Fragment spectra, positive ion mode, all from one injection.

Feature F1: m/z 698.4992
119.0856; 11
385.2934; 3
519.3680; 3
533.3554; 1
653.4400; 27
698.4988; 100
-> Precursor loses C2H7N to 653.4400. Small ions: 119.0856 C9H11+. Eluted at 5.4 min.

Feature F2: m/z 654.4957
119.0850; 27 <C9H11+>
120.0889; 7
461.4328; 100 <C31H57O2+>
485.4292; 5
581.2451; 4
601.4454; 14 <C37H61O6+>
637.3047; 19
-> Ion C37H68NO8+, likely [M+NH4]+ of C37H64O8; structure open. Confidence 0.76. Eluted at 5.4 min.

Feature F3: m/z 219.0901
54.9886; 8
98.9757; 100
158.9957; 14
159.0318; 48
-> Reads as metal adduct ion. Confidence 0.71. Eluted at 5.1 min.

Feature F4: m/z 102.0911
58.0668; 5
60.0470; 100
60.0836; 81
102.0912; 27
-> Tentative composition C5H12NO+. Eluted at 5.4 min.

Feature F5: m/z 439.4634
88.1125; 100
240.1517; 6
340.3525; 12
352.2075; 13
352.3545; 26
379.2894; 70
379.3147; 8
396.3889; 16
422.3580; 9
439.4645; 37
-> Tentative composition C28H59N2O+. A better scan would help confirm this. Eluted at 5.2 min.

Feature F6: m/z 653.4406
119.0845; 19 <C9H11+>
262.9812; 3
413.3213; 2 <C31H41+>
519.3617; 2 <C38H47O+>
533.3421; 1
636.3860; 1
653.4431; 100 <C40H61O7+ (precursor)>
-> Tentative composition C40H61O7+. Another ion of the same compound would help confirm this. Confidence 0.82. Eluted at 5.4 min.

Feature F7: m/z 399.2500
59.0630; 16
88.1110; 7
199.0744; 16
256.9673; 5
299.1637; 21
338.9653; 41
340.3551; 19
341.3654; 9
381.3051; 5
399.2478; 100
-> Tentative composition C18H40O7P+. Eluted at 5.3 min.

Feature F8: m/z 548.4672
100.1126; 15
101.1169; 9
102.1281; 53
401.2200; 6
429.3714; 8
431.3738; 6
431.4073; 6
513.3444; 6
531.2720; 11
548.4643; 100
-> Small ions: 102.1281 C6H16N+, 100.1126 C6H14N+. Eluted at 5.5 min.

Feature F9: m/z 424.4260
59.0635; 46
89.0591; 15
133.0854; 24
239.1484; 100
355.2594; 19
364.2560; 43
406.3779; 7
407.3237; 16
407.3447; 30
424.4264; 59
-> Small ions: 89.0591 C4H9O2+. Eluted at 5.4 min.

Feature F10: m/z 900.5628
100.1109; 10
623.5015; 100
801.4210; 6
840.4478; 10
883.5322; 15 <C47H80O13P+>
-> Tentative composition C47H83NO13P+. Class: Glycerophospholipids. Confidence 0.82. Eluted at 5.1 min.

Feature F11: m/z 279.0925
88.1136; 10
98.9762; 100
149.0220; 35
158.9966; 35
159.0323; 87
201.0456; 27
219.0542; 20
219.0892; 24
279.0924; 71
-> Reads as metal adduct ion. Confidence 0.62. Eluted at 5.3 min.

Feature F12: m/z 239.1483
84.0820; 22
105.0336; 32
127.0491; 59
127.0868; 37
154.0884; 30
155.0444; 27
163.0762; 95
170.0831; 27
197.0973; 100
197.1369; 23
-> Precursor loses C2H2O to 197.1369. Small ions: 84.0820 C5H10N+. Eluted at 5.1 min.

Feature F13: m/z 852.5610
184.0722; 11 <C5H15NO4P+>
462.3896; 1
575.5031; 10 <C37H67O4+>
834.5979; 3
835.5270; 2
852.5503; 100
-> Ion formula C43H83NO13P+; adduct and structure open. A better scan would help confirm this. Confidence 0.93. Eluted at 5.2 min.

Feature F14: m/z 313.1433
91.0548; 63 <C7H7+>
149.0224; 100 <C8H5O3+>
205.0850; 33 <C12H13O3+>
313.1455; 63 <C19H21O4+ (precursor)>
-> [M+H]+ of C19H20O4; probably Benzyl butyl phthalate, CCCCOC(=O)c1ccccc1C(=O)OCc1ccccc1 or a near isomer. Confidence 0.81. Eluted at 5.0 min.
Ranked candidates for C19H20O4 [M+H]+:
  Benzyl butyl phthalate, CCCCOC(=O)c1ccccc1C(=O)OCc1ccccc1 (45%)
  other (55%)

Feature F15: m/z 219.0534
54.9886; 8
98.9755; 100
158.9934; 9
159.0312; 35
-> Reads as metal adduct ion. Confidence 0.60. Eluted at 5.4 min.

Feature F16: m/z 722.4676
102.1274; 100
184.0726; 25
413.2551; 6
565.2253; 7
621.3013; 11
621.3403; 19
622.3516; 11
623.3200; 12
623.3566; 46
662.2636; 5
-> Small ions: 102.1274 C6H16N+. Candidate ion formulas, none certain: C36H68NO13+, score 0.10. Eluted at 5.4 min.

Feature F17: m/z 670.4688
119.0852; 25 <C9H11+>
519.3668; 5 <C31H51O6+>
653.4402; 100 <C40H61O7+>
670.4675; 45 <C40H64NO7+ (precursor)>
-> Ion C40H64NO7+, likely [M+NH4]+ of C40H60O7; structure open. Confidence 0.79. Eluted at 5.4 min.
Ranked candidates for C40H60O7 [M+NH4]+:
  CCCCCCCCCCCCCCCCCC(=O)OCC(O)C1OC(c2ccc(C)cc2)OC2COC(c3ccc(C)cc3)OC21 (30%)
  CCCCCCCCCCCCCCCCCC(=O)OCC(O)C1OC(c2ccc(C)c(C)c2)OC2COC(c3ccccc3)OC21 (in silico) (3%)
  CCCCCCCCCCCCCCCC(=O)OCC(O)C1OC(c2ccc(CC)cc2)OC2COC(c3ccc(CC)cc3)OC21 (in silico) (3%)
  other (64%)

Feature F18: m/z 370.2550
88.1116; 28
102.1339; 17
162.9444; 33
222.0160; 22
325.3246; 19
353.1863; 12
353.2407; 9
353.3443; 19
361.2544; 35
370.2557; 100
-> Small ions: 88.1116 C5H14N+. Eluted at 5.3 min.

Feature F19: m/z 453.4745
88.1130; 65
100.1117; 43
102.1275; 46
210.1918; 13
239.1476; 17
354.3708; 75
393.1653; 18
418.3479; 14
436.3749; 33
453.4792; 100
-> Small ions: 102.1275 C6H16N+, 100.1117 C6H14N+, 88.1130 C5H14N+. Eluted at 5.0 min.

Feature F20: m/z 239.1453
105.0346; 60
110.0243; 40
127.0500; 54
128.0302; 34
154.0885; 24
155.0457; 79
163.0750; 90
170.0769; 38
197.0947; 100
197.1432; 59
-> Unassigned. Eluted at 5.3 min.

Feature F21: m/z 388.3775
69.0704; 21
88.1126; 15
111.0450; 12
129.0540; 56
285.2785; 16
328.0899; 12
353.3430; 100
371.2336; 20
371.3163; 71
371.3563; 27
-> Tentative composition C23H50NO3+. Eluted at 5.2 min.

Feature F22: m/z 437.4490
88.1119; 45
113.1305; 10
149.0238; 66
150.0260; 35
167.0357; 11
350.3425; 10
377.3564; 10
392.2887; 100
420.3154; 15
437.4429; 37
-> Small ions: 88.1119 C5H14N+. Eluted at 5.1 min.

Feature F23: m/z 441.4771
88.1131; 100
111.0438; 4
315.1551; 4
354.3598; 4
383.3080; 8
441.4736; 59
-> Small ions: 88.1131 C5H14N+. Candidate ion formulas, none certain: C28H61N2O+, score 0.15. Eluted at 5.0 min.

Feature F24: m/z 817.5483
217.1586; 20 <C15H21O+>
219.1741; 91 <C15H23O+>
260.1645; 8 <C16H22NO2+>
346.1765; 24 <C18H24N3O4+>
564.3438; 86 <C33H46N3O5+>
632.3340; 29 <C36H46N3O7+>
688.3950; 35 <C40H54N3O7+>
744.4578; 20 <C44H62N3O7+>
782.5117; 40 <C48H68N3O6+>
817.5490; 100 <C48H73N4O7+ (precursor)>
-> Ion C48H73N4O7+, likely [M+NH4]+ of C48H69N3O7; structure open. Confidence 0.74. Eluted at 5.3 min.
Ranked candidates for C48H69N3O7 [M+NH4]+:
  CC(C)(C)c1cc(Cn2c(=O)n(Cc3cc(C(C)(C)C)c(O)c(C(C)(C)C)c3)c(=O)n(C(O)c3cc(C(C)(C)C)c(O)c(C(C)(C)C)c3)c2=O)cc(C(C)(C)C)c1O (in silico) (12%)
  CC(C)(C)c1cc(Cn2c(=O)n(Cc3cc(C(C)(C)C)c(O)c(C(C)(C)C)c3)c(=O)n(Cc3cc(C(C)(C)C)c(O)c(C(C)(C)CO)c3)c2=O)cc(C(C)(C)C)c1O (in silico) (4%)
  other (84%)

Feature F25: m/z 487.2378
147.0199; 12 <C5H8O3P+>
165.0282; 4
305.0320; 4 <C11H15O6P2+>
361.0946; 10 <C15H23O6P2+>
417.1606; 100 <C19H31O6P2+>
487.2374; 53 <C24H41O6P2+ (precursor)>
-> Ion C24H41O6P2+, likely [M+H]+ of C24H40O6P2; structure open. Confidence 0.78. Eluted at 5.2 min.
Ranked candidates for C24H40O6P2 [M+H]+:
  CC(C)(C)COP1OCC2(CO1)COP(Oc1ccc(C(C)(C)C)cc1C(C)(C)C)OC2 (in silico) (20%)
  other (80%)

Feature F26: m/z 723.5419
540.4743; 18
664.4679; 28 <C36H68NNaO6P+>
723.5410; 100 <C39H77N2NaO6P+ (precursor)>
-> Tentatively the lipid SM 34:2;O2 (C39H77N2O6P, [M+Na]+). Confidence 0.56. Eluted at 5.3 min.

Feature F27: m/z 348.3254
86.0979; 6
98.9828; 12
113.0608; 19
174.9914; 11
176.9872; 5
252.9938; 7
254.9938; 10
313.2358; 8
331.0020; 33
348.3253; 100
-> Small ions: 113.0608 C6H9O2+. Eluted at 5.5 min.

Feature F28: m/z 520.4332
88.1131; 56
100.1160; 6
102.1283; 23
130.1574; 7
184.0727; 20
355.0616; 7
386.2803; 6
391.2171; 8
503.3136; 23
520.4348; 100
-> Small ions: 102.1283 C6H16N+, 88.1131 C5H14N+. Eluted at 5.0 min.

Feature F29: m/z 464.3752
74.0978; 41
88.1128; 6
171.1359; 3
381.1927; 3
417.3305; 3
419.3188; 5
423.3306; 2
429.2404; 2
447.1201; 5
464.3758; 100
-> Tentative composition C28H50NO4+. A better scan would help confirm this. Eluted at 5.1 min.

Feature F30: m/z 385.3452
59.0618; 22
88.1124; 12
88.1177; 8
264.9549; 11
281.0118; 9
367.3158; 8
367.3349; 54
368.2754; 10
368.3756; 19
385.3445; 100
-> Precursor loses H2O to 367.3349. Small ions: 88.1124 C5H14N+. Eluted at 5.0 min.

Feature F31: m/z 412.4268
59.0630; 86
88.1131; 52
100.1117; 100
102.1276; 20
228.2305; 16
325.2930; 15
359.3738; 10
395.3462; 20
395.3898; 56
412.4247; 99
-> Small ions: 102.1276 C6H16N+, 100.1117 C6H14N+, 88.1131 C5H14N+. Eluted at 5.0 min.

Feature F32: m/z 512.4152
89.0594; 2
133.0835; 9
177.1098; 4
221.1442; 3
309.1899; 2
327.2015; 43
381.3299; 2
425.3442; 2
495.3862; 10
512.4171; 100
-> Precursor loses NH3 to 495.3862. Small ions: 89.0594 C4H9O2+. Eluted at 5.1 min.

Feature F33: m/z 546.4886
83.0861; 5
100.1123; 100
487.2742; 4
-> Small ions: 100.1123 C6H14N+, 83.0861 C6H11+. Candidate ion formulas, none certain: C35H64NO3+, score 0.47. Eluted at 5.5 min.

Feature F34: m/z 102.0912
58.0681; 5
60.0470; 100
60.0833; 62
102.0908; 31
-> Tentative composition C5H12NO+. Eluted at 5.1 min.

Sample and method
Organism: Rattus norvegicus
Study design: Plasma metabolomics of rats selected for high or low response to training (HRT, LRT) or high or low intrinsic running capacity (HCR, LCR). Aged rats were trained or left untrained, and young, mature and old animals were compared.
Material: plasma
Treatment: untrained control
Sex: Male
Method: RP LC-QTOF
Time: 14 week of age
Strain: low capacity runner (LCR)
Data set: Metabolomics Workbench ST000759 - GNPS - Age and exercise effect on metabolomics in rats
